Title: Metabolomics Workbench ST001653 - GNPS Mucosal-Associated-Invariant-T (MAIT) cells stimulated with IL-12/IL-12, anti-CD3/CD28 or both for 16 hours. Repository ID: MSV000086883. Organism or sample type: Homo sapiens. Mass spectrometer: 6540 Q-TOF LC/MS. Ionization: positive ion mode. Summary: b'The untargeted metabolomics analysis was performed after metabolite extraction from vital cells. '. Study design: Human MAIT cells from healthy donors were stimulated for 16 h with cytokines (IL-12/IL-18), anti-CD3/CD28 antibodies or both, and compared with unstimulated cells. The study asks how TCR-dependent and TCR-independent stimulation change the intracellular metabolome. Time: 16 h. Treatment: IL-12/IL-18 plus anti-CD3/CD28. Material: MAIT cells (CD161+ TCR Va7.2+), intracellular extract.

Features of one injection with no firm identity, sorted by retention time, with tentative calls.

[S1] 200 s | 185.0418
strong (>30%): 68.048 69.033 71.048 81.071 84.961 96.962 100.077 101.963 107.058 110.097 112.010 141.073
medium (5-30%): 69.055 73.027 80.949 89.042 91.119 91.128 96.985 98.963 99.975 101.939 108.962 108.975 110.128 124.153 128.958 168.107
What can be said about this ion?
No formula scored well. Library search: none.

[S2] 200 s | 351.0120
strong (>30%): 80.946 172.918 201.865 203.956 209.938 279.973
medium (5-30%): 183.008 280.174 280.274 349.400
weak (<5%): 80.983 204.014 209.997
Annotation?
Reads as inorganic or metal-containing ion. Estimated probability 0.65.

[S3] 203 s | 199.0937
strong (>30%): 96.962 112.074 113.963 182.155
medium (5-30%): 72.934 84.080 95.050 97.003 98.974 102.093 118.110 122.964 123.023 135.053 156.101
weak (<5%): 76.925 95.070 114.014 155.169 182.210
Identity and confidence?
No formula scored well. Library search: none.

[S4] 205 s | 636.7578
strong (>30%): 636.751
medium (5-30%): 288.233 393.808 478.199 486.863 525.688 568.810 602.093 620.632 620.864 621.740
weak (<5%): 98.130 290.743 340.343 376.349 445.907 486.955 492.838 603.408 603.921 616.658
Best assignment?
Reads as inorganic or metal-containing ion. Estimated probability 0.65.

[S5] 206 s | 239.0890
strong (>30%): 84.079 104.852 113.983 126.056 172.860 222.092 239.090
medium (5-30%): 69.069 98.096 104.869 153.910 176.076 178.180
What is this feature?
No formula scored well. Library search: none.

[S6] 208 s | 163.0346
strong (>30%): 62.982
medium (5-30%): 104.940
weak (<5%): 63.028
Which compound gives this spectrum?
Reads as inorganic or metal-containing ion. Estimated probability 0.65.

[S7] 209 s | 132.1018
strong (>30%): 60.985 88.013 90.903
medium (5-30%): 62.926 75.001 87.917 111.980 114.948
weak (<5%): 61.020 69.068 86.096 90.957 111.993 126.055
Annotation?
The ion is C6H14NO2+. Much of the strong signal is not assigned to this ion.

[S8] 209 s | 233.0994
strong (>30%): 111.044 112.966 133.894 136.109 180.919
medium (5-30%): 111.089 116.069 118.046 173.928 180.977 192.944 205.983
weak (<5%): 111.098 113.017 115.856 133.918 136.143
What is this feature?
Tentative composition C8H18NaO6+. Much of the strong signal is not assigned to this ion.
